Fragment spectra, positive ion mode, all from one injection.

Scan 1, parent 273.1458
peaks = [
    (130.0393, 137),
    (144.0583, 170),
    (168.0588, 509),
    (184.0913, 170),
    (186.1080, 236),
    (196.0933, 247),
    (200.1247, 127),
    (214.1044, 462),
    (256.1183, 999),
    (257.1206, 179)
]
Precursor loses NH3 to 256.1183. Fragments with one fitting formula: 130.0393 C7H4N3+. No confident formula. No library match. tR 3.5 min.

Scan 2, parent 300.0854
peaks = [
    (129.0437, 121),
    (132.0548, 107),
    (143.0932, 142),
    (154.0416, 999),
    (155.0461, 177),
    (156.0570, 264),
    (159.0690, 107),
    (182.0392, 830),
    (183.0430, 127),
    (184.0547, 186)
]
Fragments with one fitting formula: 132.0548 C7H6N3+. No confident formula. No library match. tR 2.3 min.

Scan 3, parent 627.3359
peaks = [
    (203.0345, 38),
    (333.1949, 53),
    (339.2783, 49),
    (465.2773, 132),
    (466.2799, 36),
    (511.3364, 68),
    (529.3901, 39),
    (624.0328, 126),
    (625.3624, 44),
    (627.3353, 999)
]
No confident formula. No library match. tR 4.9 min.

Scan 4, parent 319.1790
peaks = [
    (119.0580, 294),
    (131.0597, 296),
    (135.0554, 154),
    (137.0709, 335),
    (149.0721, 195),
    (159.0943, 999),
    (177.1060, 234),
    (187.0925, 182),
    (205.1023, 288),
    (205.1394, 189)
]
Fragments with one fitting formula: 131.0597 C8H7N2+. No confident formula. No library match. tR 3.5 min.

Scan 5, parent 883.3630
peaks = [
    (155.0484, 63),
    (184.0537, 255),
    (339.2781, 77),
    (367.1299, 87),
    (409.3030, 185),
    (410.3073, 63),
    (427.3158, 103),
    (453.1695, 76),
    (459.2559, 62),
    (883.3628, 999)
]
Tentative composition C40H60NaO20+. This scan alone may not settle the call. tR 5.3 min.

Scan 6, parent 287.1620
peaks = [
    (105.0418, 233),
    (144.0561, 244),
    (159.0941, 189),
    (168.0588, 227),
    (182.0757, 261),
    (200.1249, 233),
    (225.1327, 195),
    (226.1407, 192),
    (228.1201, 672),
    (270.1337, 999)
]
Precursor loses NH3 to 270.1337. No confident formula. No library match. tR 3.8 min.

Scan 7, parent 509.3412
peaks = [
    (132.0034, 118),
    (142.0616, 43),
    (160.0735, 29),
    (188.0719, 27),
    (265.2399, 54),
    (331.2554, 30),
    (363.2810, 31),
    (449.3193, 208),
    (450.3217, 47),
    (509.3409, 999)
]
Precursor loses C2H4O2 to 449.3193, C6H10O4 to 363.2810. No confident formula. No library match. tR 6.7 min.

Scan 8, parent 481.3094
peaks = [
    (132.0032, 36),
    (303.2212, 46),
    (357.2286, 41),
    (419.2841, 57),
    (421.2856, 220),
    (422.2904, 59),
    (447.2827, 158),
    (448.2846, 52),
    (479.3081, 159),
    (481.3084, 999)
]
Precursor loses C2H4O2 to 421.2856. No confident formula. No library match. tR 6.4 min.

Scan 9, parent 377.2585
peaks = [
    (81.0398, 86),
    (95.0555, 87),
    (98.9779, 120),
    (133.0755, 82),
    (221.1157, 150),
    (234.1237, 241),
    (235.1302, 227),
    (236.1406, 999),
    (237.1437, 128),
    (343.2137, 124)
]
Fragments with one fitting formula: 133.0755 C8H9N2+. No confident formula. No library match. tR 6.2 min.

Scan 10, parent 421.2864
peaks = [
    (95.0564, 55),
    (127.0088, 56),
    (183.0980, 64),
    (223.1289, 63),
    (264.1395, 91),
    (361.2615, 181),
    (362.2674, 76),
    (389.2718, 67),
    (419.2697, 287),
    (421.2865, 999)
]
Tentative composition C27H37N2O2+. tR 6.5 min.

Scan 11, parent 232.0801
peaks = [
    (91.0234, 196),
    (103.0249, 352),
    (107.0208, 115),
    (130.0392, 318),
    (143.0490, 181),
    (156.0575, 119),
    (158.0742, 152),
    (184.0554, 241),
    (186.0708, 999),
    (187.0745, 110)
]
No confident formula. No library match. tR 3.4 min.

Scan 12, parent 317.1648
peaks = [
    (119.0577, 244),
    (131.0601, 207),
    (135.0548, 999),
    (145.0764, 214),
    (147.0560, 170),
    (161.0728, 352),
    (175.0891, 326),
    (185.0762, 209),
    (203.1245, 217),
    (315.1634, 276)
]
Fragments with one fitting formula: 145.0764 C9H9N2+, 131.0601 C8H7N2+. No confident formula. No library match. tR 3.5 min.

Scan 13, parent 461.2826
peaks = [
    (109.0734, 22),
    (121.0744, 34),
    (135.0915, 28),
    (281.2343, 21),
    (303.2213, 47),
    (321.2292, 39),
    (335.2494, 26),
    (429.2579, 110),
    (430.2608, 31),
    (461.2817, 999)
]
Fragments with one fitting formula: 135.0915 C8H11N2+. No confident formula. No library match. tR 6.2 min.

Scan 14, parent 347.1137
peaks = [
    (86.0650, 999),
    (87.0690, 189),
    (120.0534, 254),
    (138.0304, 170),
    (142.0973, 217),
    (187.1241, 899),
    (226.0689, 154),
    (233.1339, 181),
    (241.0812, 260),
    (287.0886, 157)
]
Fragments with one fitting formula: 142.0973 C6H12N3O+. No confident formula. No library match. tR 2.8 min.

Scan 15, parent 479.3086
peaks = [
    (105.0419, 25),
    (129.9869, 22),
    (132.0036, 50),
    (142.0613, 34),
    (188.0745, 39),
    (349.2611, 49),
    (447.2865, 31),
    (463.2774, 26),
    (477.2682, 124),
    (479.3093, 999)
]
No confident formula. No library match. tR 5.6 min.

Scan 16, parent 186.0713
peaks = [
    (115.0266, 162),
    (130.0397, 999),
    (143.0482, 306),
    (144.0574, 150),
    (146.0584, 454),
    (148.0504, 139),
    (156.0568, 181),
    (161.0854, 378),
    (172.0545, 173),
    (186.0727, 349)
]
No confident formula. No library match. tR 3.4 min.

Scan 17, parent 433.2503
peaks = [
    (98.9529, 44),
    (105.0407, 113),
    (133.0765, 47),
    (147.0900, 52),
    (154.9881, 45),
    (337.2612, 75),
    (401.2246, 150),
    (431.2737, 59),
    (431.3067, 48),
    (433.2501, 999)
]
Precursor loses CH4O to 401.2246. Fragments with one fitting formula: 133.0765 C8H9N2+. No confident formula. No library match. tR 5.8 min.

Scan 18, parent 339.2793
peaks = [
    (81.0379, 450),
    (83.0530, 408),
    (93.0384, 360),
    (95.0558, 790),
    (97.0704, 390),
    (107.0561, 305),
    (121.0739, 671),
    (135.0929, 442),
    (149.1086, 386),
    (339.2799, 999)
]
No confident formula. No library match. tR 5.3 min.

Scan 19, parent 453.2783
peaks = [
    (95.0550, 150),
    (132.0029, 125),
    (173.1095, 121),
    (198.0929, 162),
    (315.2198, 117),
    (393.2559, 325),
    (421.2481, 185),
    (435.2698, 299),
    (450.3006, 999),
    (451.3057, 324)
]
Precursor loses C2H4O2 to 393.2559. No confident formula. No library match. tR 5.6 min.

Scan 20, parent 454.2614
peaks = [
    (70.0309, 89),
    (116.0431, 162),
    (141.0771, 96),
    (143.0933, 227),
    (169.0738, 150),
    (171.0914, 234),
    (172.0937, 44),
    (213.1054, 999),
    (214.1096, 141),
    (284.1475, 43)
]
Fragments with one fitting formula: 171.0914 C11H11N2+, 141.0771 C5H9N4O+. No confident formula. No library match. tR 2.2 min.

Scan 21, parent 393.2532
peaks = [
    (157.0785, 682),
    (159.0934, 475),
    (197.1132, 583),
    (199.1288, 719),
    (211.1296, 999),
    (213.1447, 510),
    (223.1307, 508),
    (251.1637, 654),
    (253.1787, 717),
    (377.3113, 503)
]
No confident formula. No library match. tR 5.9 min.

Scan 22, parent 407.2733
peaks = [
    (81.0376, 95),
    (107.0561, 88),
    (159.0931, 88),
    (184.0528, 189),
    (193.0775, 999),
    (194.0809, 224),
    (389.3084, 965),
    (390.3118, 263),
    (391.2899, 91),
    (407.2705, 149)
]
No confident formula. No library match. tR 4.9 min.

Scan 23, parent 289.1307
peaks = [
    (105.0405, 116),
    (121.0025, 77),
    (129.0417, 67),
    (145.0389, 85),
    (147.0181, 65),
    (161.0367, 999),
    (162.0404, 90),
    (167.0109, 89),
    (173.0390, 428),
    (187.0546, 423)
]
Tentative formulas, best first: C12H22N2O4P+ 0.08. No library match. tR 3.8 min.

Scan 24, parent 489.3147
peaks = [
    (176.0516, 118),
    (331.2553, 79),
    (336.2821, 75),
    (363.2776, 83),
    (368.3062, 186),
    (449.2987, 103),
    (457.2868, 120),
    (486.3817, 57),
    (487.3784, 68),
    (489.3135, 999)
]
Precursor loses CH4O to 457.2868. No confident formula. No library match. tR 6.5 min.

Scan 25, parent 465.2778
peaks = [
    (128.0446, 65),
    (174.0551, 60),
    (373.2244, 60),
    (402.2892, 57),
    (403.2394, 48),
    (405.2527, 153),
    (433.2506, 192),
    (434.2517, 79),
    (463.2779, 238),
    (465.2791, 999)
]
Precursor loses CH4O to 433.2506. No confident formula. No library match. tR 5.8 min.

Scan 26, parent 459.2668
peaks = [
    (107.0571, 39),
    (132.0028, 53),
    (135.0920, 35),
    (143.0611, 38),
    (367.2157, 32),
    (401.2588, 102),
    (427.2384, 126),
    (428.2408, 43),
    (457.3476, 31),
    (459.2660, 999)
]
Precursor loses CH4O to 427.2384. Fragments with one fitting formula: 135.0920 C8H11N2+. No confident formula. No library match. tR 5.9 min.

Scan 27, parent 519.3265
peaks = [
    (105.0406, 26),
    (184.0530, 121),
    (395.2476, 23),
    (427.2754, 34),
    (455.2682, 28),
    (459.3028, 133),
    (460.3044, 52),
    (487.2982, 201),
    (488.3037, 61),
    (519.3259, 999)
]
Precursor loses CH4O to 487.2982, C2H4O2 to 459.3028. No confident formula. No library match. tR 6.2 min.

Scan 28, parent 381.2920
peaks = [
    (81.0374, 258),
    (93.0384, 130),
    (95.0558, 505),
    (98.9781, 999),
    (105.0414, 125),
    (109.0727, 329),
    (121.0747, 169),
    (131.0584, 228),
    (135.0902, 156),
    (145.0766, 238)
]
Tentative composition C23H42O2P+. Possibly formed in the source. Some main peaks are unassigned, so the spectrum may be mixed. tR 6.2 min.

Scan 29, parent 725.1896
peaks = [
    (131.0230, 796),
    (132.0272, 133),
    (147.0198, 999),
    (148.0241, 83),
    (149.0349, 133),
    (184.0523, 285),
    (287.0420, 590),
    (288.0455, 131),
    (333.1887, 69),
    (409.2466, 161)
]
No confident formula. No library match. tR 4.4 min.

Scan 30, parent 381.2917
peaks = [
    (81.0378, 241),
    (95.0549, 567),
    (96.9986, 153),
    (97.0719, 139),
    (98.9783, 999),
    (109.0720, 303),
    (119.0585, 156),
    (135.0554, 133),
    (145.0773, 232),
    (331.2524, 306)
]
No confident formula. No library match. tR 6.8 min.

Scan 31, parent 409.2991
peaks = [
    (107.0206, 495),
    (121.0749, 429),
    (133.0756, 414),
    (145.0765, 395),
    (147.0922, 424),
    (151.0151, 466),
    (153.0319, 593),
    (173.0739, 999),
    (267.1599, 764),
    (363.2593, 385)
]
Fragments with one fitting formula: 145.0765 C9H9N2+, 133.0756 C8H9N2+. No confident formula. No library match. tR 5.8 min.

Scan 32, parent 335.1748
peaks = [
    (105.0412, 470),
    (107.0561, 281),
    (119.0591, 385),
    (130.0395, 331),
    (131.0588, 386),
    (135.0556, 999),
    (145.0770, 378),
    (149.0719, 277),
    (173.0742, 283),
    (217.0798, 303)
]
Fragments with one fitting formula: 130.0395 C7H4N3+. No confident formula. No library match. tR 3.2 min.

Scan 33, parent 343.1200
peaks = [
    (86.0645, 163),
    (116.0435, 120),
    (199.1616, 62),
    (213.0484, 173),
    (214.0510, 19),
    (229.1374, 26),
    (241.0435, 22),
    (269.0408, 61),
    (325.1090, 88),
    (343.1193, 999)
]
Precursor loses H2O to 325.1090. No confident formula. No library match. tR 2.6 min.

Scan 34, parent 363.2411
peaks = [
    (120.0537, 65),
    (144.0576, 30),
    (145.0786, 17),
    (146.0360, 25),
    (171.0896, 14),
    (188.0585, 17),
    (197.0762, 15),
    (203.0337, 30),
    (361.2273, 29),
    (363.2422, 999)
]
No confident formula. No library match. tR 3.3 min.

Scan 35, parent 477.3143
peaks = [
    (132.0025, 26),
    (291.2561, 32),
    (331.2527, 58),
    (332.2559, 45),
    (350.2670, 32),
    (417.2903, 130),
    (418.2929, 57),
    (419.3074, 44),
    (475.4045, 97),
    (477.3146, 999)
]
Precursor loses C2H4O2 to 417.2903. No confident formula. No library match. tR 6.7 min.

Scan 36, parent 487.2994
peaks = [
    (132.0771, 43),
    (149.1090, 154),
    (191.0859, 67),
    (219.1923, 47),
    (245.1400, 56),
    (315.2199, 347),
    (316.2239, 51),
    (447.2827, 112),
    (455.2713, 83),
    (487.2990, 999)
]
Precursor loses CH4O to 455.2713. No confident formula. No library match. tR 6.2 min.

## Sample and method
Organism or sample type: Amanita pantherinoides
Mass spectrometer: impact HD
Setting: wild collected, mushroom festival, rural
Material: mushroom fruiting body tissue
Extract: methanol
Title: Mount Pisgah Mushrooms 2019 Samples
Tags: Mushrooms, Mount Pisgah
Repository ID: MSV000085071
